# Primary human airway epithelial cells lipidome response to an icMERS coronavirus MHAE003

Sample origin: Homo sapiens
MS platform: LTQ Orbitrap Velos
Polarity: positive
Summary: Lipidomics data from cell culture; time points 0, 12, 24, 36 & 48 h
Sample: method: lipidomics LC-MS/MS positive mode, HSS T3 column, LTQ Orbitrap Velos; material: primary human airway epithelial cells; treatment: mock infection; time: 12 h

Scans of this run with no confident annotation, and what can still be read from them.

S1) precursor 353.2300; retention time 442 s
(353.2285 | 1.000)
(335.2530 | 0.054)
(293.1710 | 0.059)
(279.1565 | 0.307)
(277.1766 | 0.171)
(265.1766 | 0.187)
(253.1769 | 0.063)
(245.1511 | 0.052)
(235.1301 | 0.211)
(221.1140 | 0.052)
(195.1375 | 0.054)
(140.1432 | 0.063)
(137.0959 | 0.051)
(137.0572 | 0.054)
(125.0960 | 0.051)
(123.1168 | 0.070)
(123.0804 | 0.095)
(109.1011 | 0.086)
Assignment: Low-mass fragments fit 140.1432 C9H18N+, 123.1168 C9H15+, 109.1011 C8H13+. No confident formula. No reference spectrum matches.

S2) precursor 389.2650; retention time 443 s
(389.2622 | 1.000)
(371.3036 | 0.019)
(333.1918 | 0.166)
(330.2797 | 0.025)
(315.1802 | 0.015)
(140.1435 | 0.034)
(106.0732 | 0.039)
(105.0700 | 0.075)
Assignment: Low-mass fragments fit 140.1435 C9H18N+, 105.0700 C8H9+. No confident formula. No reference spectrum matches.

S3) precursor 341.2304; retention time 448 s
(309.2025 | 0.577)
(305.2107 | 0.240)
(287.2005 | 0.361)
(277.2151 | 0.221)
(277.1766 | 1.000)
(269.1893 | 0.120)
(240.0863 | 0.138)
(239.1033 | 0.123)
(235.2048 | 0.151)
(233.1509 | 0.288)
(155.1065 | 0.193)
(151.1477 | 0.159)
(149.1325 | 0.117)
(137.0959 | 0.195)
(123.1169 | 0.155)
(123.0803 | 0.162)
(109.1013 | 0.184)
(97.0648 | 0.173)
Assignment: Losses from the precursor: 2 H2O to 305.2107, 3 H2O to 287.2005, CH2O2 + H2O to 277.2151. Low-mass fragments fit 151.1477 C11H19+, 149.1325 C11H17+, 123.1169 C9H15+, 109.1013 C8H13+. No confident formula. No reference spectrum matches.

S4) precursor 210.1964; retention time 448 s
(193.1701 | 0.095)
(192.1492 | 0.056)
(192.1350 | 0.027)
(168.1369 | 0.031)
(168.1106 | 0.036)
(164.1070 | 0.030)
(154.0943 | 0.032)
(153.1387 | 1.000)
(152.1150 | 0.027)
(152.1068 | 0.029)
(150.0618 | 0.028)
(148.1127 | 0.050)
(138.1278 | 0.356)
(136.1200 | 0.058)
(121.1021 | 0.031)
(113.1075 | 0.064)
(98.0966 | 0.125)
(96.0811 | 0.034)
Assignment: C12H24N3+; most likely C12H23N3 as [M+H]+. No structure assigned. Confidence 0.83.

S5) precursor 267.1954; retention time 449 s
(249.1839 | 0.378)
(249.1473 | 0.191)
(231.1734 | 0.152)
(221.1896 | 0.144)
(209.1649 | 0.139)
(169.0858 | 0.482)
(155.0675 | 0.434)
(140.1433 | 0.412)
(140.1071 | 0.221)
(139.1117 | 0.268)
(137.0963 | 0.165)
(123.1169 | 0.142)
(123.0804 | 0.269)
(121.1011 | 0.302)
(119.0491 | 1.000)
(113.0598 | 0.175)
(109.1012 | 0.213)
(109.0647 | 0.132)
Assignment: Losses from the precursor: CH2O2 to 221.1896. Low-mass fragments fit 123.1169 C9H15+, 121.1011 C9H13+, 109.1012 C8H13+. No confident formula. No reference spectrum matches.

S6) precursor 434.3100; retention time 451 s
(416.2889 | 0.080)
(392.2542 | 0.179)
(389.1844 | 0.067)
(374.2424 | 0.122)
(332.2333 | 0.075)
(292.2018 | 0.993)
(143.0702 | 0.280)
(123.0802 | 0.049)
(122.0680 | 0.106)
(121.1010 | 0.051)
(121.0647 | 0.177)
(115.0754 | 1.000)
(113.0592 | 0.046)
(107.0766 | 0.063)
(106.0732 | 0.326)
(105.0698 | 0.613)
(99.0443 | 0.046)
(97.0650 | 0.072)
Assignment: Low-mass fragments fit 121.1010 C9H13+, 105.0698 C8H9+. No confident formula. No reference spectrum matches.

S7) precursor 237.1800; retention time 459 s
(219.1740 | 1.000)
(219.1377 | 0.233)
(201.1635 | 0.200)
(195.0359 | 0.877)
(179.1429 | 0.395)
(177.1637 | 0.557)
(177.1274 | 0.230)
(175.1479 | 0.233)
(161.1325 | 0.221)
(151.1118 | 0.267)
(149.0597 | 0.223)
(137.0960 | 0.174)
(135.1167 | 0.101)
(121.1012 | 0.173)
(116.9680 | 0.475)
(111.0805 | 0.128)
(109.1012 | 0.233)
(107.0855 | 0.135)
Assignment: No confident formula. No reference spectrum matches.

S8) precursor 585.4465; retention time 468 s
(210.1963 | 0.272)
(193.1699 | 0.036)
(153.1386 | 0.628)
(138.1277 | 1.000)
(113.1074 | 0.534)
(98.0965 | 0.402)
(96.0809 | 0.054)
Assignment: Low-mass fragments fit 153.1386 C9H17N2+, 138.1277 C9H16N+, 113.1074 C6H13N2+, 98.0965 C6H12N+, 96.0809 C6H10N+. Tentative formulas, best first: C32H61N2O7+, score 0.16. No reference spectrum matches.

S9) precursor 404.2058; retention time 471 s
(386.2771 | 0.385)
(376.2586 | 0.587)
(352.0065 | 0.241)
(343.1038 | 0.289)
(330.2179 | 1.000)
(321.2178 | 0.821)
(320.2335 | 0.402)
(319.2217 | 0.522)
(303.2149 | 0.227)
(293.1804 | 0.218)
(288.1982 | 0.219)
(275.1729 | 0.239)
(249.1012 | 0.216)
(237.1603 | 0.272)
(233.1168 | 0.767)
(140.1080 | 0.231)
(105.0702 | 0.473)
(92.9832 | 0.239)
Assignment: Low-mass fragments fit 140.1080 C8H14NO+, 105.0702 C8H9+. No confident formula. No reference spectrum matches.

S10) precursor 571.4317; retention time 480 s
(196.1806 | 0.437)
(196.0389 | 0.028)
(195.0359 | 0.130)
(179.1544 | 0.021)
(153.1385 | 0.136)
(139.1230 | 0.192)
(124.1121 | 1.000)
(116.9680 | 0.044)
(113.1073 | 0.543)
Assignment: Low-mass fragments fit 153.1385 C9H17N2+, 139.1230 C8H15N2+, 124.1121 C8H14N+, 113.1073 C6H13N2+. Tentative formulas, best first: C31H59N2O7+, score 0.18. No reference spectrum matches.

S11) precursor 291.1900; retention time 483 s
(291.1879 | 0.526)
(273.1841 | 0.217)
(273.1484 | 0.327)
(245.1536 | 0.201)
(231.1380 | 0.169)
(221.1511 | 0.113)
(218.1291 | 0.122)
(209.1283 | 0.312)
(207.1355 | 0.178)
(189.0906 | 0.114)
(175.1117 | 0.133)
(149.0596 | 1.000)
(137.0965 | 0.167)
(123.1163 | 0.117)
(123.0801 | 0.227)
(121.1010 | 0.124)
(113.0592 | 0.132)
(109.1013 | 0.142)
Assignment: Low-mass fragments fit 121.1010 C9H13+, 109.1013 C8H13+. No confident formula. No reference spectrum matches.

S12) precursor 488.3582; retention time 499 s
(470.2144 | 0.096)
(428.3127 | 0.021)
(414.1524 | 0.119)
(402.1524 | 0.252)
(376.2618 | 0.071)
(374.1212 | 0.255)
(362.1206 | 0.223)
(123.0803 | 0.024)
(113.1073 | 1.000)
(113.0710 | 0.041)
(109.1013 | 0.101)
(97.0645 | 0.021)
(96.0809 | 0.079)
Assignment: Low-mass fragments fit 113.1073 C6H13N2+, 109.1013 C8H13+, 96.0809 C6H10N+. No confident formula. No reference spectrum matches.

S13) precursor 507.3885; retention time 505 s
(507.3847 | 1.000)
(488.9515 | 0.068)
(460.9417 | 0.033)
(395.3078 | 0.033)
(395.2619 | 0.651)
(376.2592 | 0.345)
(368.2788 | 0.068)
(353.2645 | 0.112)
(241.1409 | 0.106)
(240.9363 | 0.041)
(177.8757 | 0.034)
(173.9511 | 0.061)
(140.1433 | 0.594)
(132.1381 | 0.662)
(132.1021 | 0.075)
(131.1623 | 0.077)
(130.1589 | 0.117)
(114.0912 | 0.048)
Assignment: Low-mass fragments fit 140.1433 C9H18N+, 132.1381 C7H18NO+, 130.1589 C8H20N+. No confident formula. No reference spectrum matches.

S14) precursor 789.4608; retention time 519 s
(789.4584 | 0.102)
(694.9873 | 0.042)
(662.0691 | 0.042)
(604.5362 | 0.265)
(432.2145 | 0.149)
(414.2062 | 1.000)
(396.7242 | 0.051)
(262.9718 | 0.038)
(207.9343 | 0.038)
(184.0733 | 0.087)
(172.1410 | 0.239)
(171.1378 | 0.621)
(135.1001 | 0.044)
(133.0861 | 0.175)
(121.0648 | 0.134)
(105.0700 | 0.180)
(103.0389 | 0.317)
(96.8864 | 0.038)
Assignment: Low-mass fragments fit 105.0700 C8H9+, 103.0389 C4H7O3+. No confident formula. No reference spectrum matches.

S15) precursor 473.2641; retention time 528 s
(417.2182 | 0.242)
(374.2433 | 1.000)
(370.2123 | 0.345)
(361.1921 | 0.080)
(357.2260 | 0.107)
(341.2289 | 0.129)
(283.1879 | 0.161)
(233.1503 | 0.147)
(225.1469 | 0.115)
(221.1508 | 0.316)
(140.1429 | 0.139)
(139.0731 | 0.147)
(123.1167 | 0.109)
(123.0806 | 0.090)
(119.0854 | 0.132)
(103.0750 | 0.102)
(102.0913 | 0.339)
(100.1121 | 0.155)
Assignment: Low-mass fragments fit 140.1429 C9H18N+, 123.1167 C9H15+, 119.0854 C9H11+, 100.1121 C6H14N+. No confident formula. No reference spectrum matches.

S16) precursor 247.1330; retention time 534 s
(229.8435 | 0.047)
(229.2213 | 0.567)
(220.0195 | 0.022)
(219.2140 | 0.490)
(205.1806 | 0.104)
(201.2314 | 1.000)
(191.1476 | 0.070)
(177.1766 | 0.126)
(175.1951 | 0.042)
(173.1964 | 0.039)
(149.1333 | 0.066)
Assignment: Ion formula C15H19O3+; adduct and structure open. A better scan would help confirm this. Some main peaks are unassigned, so the spectrum may be mixed.

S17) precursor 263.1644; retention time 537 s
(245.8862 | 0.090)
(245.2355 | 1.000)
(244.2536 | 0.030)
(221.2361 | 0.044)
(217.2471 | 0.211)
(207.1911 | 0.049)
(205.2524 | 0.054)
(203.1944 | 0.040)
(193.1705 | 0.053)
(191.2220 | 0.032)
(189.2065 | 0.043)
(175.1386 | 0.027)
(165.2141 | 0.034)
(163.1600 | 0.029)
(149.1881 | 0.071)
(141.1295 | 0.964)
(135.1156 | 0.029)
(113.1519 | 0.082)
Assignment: Ion formula C16H23O3+; adduct and structure open. A better scan would help confirm this. Some main peaks are unassigned, so the spectrum may be mixed.

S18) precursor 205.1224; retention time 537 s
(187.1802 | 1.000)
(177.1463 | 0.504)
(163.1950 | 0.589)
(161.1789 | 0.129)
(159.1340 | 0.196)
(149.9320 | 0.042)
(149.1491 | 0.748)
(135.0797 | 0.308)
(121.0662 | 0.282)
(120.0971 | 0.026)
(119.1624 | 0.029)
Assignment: Ion formula C13H17O2+; adduct and structure open. A better scan would help confirm this. Some main peaks are unassigned, so the spectrum may be mixed.

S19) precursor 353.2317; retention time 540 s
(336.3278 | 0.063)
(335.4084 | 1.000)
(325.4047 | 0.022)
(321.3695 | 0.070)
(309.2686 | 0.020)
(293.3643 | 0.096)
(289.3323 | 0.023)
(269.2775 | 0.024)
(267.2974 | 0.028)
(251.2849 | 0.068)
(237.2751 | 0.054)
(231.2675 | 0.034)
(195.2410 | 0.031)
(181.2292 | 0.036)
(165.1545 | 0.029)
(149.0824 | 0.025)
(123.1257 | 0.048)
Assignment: Ion formula C20H33O5+; adduct and structure open. A better scan would help confirm this. Some main peaks are unassigned, so the spectrum may be mixed.

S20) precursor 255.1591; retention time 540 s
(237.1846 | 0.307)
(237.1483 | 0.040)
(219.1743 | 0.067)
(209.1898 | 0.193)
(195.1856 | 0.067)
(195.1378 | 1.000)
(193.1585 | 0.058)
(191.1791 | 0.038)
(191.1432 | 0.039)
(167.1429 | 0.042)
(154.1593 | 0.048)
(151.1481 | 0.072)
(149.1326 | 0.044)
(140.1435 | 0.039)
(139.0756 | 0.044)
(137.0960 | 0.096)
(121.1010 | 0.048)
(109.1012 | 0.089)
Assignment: Losses from the precursor: C2H4O2 to 195.1378. C14H23O4+; most likely C14H22O4 as [M+H]+. No structure assigned. A better scan would help confirm this. Confidence 0.83.

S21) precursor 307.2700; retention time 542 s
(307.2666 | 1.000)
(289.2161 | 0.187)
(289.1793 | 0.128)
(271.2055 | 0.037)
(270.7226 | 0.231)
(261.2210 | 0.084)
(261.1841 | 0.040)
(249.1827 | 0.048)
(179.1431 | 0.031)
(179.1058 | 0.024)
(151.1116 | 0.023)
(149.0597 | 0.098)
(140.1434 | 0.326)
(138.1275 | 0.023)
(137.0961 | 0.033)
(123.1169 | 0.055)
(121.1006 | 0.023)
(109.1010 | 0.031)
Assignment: Low-mass fragments fit 140.1434 C9H18N+. No confident formula. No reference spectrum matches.

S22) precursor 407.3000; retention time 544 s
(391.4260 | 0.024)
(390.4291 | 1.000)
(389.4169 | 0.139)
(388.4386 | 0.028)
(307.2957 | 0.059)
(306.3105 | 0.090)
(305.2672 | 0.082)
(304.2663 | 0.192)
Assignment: Best ion formula, uncertain: C22H39N4O3+. A better scan would help confirm this. Some main peaks are unassigned, so the spectrum may be mixed.

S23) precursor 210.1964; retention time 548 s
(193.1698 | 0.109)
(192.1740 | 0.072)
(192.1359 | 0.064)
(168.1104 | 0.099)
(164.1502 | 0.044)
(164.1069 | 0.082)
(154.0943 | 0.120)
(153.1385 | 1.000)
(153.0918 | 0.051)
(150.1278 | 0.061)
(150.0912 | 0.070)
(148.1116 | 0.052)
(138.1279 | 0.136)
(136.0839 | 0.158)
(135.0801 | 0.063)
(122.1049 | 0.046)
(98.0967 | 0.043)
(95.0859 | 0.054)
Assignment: Losses from the precursor: NH3 to 193.1698. Best ion formula, uncertain: C12H24N3+. Confidence 0.68.

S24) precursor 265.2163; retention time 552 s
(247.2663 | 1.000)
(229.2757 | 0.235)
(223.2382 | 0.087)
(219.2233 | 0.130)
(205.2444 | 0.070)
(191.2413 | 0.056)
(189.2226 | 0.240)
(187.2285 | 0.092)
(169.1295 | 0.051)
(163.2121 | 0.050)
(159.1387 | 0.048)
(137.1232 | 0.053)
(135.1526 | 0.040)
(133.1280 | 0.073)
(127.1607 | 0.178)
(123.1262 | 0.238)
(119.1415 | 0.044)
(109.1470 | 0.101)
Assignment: Ion formula C17H29O2+; adduct and structure open. A better scan would help confirm this. Some main peaks are unassigned, so the spectrum may be mixed.

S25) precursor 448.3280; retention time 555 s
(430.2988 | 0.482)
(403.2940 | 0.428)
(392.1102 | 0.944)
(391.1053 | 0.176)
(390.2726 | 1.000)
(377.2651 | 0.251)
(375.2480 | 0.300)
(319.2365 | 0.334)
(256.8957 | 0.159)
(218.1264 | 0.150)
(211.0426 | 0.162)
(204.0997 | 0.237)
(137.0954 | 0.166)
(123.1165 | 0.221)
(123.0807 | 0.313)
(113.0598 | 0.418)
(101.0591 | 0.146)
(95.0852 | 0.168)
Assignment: Low-mass fragments fit 123.1165 C9H15+, 95.0852 C7H11+. No confident formula. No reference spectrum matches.
